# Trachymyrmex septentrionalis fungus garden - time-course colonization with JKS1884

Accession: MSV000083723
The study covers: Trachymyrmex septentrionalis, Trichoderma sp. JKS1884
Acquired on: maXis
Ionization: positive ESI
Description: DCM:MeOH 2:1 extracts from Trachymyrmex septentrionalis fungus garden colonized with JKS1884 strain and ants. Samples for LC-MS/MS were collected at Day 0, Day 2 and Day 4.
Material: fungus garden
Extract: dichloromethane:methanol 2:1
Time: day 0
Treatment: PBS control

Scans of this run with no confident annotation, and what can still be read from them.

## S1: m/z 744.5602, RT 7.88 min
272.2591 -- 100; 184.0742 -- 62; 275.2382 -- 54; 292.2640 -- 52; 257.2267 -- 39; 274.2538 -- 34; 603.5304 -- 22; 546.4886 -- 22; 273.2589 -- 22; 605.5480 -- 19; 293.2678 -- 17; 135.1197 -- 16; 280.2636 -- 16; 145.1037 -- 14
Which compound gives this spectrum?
Not annotated.

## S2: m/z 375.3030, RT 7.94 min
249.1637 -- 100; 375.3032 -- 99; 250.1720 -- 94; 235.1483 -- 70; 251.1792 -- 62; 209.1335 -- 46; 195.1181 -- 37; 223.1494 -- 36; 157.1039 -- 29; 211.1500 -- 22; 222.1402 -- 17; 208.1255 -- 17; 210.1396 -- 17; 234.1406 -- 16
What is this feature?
Formula candidates: C28H39+ (79% of fragment height); C20H43N2O2S+ (77% of fragment height). Under C28H39+: fragment formulas: 251.1792 C19H23+, 249.1637 C19H21+, 235.1483 C18H19+, 223.1494 C17H19+, 211.1500 C16H19+, 209.1335 C16H17+, 195.1181 C15H15+.

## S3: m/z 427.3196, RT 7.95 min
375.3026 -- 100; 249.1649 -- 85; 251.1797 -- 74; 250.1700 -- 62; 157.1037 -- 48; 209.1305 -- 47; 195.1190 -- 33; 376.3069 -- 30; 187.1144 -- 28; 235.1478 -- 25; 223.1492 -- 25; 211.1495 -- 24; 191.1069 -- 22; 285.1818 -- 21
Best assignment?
Composition C28H43O3+; not identified further. A better scan would help confirm this.

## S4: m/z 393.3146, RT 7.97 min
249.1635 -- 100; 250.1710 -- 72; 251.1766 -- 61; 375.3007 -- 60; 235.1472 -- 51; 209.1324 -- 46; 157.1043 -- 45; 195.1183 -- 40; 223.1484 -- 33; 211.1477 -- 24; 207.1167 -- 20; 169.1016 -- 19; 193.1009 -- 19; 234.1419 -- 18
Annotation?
Ion formula probably C28H41O+. This ion alone may not settle the call.

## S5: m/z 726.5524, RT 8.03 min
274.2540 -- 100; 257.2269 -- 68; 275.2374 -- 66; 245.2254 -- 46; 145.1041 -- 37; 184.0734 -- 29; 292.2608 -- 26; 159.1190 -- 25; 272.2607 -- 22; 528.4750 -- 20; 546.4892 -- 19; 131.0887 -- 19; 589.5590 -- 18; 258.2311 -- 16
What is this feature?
C41H76NO9+; most likely C41H75NO9 as [M+H]+. No structure assigned. Class: Sphingolipids. Estimated probability 0.94.
Peaks:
- 589.5590: C39H73O3+ (loss of C2H3NO6)
- 546.4892: C35H64NO3+ (loss of C6H12O6)
- 275.2374: C19H31O+
- 274.2540: C19H32N+
- 272.2607: C16H34NO2+
- 257.2269: C19H29+
- 184.0734: C9H12O4+•

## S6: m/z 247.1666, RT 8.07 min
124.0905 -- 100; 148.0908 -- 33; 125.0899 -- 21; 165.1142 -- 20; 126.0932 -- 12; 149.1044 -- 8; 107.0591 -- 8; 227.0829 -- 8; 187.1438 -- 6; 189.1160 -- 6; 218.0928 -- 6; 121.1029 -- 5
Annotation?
Composition C12H19N6+; not identified further. A better scan would help confirm this. Much of the strong signal is not assigned to this ion.

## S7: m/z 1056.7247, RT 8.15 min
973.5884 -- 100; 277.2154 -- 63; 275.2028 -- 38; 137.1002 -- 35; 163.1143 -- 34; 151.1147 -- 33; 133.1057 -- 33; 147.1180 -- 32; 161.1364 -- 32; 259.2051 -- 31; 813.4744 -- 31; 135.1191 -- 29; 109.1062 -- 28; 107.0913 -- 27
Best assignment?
Small ions: 147.1180 C11H15+.

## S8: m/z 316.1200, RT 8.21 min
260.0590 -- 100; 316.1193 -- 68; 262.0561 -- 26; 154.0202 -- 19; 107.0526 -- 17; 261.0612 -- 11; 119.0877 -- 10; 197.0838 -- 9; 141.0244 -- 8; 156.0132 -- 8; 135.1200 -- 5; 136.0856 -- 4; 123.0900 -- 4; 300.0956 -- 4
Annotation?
Mass differences fit C4H8 to 260.0590. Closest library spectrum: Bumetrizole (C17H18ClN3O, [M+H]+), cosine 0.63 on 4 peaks; too weak to name it.

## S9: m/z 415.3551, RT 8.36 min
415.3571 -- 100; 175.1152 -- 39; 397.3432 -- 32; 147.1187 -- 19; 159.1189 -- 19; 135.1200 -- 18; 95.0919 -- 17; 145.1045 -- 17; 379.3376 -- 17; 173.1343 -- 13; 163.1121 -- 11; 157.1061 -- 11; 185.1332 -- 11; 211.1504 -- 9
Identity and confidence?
Composition C28H47O2+; not identified further. A better scan would help confirm this.

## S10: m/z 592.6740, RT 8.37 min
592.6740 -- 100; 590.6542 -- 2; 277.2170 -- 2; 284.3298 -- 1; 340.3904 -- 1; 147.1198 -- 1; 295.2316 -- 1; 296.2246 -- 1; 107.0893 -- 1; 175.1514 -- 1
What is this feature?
Ion formula probably C41H86N+.

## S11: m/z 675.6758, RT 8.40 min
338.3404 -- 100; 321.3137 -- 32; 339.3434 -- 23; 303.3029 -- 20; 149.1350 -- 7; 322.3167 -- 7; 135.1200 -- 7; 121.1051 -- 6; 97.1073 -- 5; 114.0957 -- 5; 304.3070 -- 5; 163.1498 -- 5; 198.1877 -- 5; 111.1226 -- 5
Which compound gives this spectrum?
Composition C44H87N2O2+; not identified further. This ion alone may not settle the call.

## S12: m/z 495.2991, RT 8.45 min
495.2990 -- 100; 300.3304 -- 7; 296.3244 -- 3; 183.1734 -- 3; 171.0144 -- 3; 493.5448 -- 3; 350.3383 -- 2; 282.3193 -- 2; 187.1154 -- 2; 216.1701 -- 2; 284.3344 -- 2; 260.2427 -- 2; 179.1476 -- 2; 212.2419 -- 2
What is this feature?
Composition C29H45NaO3P+; not identified further. This ion alone may not settle the call.

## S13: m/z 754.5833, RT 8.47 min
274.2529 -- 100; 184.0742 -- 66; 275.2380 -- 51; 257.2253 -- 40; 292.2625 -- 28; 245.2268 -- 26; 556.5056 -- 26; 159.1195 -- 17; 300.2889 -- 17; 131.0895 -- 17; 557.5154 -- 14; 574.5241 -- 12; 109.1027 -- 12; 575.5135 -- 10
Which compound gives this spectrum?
Mass differences fit C6H12O6 to 574.5241. Small ions: 109.1027 C8H13+.

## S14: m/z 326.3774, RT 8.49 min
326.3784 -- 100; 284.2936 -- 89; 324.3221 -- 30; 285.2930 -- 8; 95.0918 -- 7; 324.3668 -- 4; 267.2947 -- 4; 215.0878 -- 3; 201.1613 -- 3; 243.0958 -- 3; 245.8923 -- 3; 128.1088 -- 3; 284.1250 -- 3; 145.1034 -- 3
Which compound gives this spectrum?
Ion formula probably C22H48N+. A better scan would help confirm this.

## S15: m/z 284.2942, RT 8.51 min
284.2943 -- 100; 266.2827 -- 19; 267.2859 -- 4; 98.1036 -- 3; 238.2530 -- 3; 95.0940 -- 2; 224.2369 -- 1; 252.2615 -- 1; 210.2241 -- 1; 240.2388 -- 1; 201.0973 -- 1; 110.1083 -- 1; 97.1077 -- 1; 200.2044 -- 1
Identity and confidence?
Composition C18H38NO+; not identified further. A better scan would help confirm this.

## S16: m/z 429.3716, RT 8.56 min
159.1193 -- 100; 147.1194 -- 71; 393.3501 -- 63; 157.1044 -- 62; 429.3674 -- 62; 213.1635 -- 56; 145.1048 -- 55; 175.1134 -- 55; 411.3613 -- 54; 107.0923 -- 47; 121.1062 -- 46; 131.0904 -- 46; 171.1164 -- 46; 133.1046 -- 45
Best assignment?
No annotation.

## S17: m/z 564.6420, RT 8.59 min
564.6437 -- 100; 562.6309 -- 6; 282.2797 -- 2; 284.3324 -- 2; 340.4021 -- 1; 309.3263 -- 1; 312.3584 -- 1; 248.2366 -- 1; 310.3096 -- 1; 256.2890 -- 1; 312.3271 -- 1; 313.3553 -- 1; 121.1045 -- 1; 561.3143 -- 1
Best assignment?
Ion formula probably C39H82N+.

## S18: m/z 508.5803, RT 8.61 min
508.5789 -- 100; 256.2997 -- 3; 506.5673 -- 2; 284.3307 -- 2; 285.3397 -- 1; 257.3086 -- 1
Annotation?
Formula candidates: C35H74N+ (50% of fragment height).

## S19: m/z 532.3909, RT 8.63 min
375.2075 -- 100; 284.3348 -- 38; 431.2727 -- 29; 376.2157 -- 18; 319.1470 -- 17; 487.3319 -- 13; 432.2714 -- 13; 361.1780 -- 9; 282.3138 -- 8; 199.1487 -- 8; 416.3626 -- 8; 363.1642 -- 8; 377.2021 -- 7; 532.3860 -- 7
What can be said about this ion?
Ion formula probably C32H55NO3P+. A better scan would help confirm this.

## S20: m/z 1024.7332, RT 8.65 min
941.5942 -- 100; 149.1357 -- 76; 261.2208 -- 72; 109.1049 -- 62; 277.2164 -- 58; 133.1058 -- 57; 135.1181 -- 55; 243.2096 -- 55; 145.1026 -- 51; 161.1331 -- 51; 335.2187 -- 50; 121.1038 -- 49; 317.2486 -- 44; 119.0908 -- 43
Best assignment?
Small ions: 161.1331 C12H17+, 145.1026 C11H13+, 135.1181 C10H15+.

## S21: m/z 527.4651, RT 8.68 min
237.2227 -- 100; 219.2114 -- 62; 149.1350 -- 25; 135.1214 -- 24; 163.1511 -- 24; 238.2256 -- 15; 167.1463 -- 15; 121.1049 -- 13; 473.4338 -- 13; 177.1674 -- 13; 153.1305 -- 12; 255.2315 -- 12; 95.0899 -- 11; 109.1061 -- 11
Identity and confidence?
Ion formula probably C32H63O5+. A better scan would help confirm this. Estimated probability 0.89.
Peaks:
- 255.2315: C16H31O2+
- 237.2227: C16H29O+
- 219.2114: C16H27+

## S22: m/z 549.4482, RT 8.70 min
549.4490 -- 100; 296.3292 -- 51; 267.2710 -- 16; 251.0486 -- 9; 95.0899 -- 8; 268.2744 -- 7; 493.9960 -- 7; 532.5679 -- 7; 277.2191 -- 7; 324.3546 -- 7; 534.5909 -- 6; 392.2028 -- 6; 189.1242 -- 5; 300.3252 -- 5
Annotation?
Composition C32H62NaO5+; not identified further. This ion alone may not settle the call.

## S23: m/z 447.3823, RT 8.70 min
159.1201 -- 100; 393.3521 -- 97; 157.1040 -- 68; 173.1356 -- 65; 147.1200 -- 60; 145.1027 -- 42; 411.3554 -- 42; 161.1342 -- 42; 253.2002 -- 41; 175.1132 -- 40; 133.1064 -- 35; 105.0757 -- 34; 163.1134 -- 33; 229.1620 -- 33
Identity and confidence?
Composition C29H51O3+; not identified further. This ion alone may not settle the call. Much of the strong signal is not assigned to this ion.

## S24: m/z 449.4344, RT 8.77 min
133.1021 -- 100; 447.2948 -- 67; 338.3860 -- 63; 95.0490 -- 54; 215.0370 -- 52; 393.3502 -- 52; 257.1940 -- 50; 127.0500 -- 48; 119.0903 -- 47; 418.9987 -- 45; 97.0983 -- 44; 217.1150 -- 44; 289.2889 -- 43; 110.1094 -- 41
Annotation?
Ion formula probably C30H57O2+. This ion alone may not settle the call. Much of the strong signal is not assigned to this ion.

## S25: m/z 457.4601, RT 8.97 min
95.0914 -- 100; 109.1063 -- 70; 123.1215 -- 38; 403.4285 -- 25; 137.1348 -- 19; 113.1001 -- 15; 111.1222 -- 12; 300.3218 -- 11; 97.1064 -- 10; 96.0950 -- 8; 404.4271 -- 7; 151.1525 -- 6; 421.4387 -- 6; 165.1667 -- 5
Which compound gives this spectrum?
Ion formula probably C29H61O3+. This ion alone may not settle the call. Much of the strong signal is not assigned to this ion.

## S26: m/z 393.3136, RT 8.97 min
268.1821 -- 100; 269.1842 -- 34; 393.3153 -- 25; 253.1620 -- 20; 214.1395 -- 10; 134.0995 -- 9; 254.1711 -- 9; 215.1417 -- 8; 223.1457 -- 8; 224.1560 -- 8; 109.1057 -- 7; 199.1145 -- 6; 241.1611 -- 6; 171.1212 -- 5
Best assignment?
Ion formula probably C28H41O+. A better scan would help confirm this. Estimated probability 0.82.
Possible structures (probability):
- 30% Ergosterol peroxide, CC(C)C(C)C=CC(C)C1CCC2C1(C)CCC1C23C=CC2(CC(O)CCC12C)OO3 as [M+H-2H2O]+
- 5% 3beta,5alpha-dihydroxyergosta-7,22-dien-6-one, CC(C)C(C)C=CC(C)C1CCC2C3=CC(=O)C4(O)CC(O)CCC4(C)C3CCC21C as [M+H-2H2O]+
- 4% C=C1CCC(O)CC1=CC=C1C=CCC2(C)C1CCC2C(C)C=CC(=C)C(C)C as [M+H]+
- 61% other
Peaks:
- 393.3153: C28H41O+ precursor
- 268.1821: C19H24O+•
- 241.1611: C17H21O+ (loss of C11H20)

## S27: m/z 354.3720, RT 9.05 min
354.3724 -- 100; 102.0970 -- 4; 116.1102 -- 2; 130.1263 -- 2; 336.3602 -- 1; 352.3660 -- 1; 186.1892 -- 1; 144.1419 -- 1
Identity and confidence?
Ion formula probably C23H48NO+.

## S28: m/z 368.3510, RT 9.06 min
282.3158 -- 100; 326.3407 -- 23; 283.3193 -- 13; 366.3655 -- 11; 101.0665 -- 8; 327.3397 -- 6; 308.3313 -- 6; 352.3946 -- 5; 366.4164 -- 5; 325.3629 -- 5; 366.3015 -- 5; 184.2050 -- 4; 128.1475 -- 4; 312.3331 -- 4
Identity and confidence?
Composition C23H46NO2+; not identified further. A better scan would help confirm this. Estimated probability 0.94.
Peaks:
- 308.3313: C21H42N+ (loss of C2H4O2)
- 282.3158: C19H40N+ (loss of C4H6O2)

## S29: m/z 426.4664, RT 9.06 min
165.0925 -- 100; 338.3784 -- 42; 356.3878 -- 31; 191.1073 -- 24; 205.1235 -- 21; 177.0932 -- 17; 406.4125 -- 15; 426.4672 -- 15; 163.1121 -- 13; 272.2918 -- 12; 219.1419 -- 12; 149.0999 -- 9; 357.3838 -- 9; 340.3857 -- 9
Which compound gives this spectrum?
Ion formula probably C28H60NO+. A better scan would help confirm this. Much of the strong signal is not assigned to this ion.
